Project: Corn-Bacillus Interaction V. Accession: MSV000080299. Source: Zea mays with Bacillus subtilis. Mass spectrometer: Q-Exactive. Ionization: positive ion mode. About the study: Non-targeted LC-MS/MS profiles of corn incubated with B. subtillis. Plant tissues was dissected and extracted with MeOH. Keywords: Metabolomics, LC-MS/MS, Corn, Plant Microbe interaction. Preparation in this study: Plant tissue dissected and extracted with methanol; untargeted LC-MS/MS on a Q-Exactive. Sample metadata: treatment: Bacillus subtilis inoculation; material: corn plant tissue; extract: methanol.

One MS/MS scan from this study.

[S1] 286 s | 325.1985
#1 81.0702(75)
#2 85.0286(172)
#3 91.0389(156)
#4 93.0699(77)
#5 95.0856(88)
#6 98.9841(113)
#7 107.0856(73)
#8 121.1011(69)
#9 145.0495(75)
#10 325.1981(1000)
By mass alone: 107.0856 C8H11+, 95.0856 C7H11+, 93.0699 C7H9+, 91.0389 C3H7O3+, 85.0286 C4H5O2+, 81.0702 C6H9+. No confident formula. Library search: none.
